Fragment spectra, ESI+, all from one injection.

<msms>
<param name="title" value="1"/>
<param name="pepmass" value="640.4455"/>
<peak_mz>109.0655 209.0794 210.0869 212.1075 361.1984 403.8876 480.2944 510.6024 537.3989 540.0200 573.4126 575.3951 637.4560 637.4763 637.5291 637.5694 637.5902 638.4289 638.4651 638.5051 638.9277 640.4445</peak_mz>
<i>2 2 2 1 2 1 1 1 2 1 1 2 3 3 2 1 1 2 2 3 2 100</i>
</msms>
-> Ion formula probably C37H64NNaO4P+. This scan alone may not settle the call. RT 8.3 min.

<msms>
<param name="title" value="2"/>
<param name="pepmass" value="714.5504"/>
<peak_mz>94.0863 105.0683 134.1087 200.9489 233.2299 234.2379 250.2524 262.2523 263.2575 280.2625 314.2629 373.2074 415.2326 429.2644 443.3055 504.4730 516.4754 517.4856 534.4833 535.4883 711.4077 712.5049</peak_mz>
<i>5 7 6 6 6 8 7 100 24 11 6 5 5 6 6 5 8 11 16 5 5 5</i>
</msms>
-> Probably HexCer 34:2;O3, C40H75NO9, as [M+H]+. RT 8.1 min.
Annotated peaks: 516.4754 C34H62NO2+; 415.2326 C21H35O8+; 280.2625 C18H34NO+; 262.2523 C18H32N+; 250.2524 C17H32N+

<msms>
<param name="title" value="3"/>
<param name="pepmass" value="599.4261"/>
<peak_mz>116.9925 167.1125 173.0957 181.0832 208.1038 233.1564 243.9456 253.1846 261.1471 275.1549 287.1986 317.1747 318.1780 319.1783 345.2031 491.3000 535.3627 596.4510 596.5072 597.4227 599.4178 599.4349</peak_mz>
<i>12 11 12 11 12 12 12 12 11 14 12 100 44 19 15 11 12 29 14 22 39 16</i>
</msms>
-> Ion formula probably C35H60NaO6+. This scan alone may not settle the call. RT 8.3 min.

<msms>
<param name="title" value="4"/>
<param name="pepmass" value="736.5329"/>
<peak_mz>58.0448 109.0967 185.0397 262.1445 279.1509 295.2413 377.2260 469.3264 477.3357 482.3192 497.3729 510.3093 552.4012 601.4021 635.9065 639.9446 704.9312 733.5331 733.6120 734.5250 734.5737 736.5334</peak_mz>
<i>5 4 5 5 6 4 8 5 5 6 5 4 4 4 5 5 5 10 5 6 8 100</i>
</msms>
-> Ion formula C40H75NNaO9+; adduct and structure open. Another ion of the same compound would help confirm this. RT 8.2 min.

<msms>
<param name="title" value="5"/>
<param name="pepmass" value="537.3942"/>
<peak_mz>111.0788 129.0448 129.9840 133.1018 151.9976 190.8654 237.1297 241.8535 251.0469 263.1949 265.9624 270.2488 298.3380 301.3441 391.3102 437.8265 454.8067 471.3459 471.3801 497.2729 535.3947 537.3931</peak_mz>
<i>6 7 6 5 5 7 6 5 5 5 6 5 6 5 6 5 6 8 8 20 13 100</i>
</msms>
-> Ion formula probably C35H53O4+. RT 8.3 min.

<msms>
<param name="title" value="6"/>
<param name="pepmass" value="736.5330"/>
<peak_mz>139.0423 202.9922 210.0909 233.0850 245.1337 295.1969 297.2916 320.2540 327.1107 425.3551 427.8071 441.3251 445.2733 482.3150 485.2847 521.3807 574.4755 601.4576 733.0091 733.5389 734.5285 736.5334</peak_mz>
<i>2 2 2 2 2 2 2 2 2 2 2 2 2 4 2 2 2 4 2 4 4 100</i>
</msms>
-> Ion formula C40H75NNaO9+; adduct and structure open. Another ion of the same compound would help confirm this. RT 8.1 min.

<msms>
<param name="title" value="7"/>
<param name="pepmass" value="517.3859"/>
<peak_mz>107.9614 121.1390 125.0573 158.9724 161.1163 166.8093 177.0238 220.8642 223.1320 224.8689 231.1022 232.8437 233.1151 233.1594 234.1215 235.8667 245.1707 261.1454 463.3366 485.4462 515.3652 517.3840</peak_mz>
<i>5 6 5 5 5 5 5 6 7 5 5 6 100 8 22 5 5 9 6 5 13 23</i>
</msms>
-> Ion C30H54NaO5+, likely [M+Na]+ of C30H54O5; structure open. This scan alone may not settle the call. RT 8.3 min.
Annotated peaks: 517.3840 C30H54NaO5+ (precursor); 463.3366 C26H48NaO5+ (loss of C4H6); 261.1454 C14H22NaO3+; 233.1151 C12H18NaO3+; 223.1320 C13H19O3+; 161.1163 C8H17O3+; 125.0573 C5H10NaO2+

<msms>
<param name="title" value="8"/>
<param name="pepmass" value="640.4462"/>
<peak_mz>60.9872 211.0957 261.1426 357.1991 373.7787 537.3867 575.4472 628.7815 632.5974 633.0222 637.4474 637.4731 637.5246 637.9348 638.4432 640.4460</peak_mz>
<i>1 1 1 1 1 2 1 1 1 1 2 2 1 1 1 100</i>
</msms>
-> Ion formula probably C37H64NNaO4P+. This scan alone may not settle the call. RT 8.3 min.

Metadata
Study organism: Homo sapiens
Mass spectrometer: maXis
Preparation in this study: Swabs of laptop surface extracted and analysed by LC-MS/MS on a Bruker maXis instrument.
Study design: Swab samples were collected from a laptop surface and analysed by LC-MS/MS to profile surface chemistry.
Material: laptop surface swab
Setting: laptop surface
Title: laptop v3
Tags: Laptop
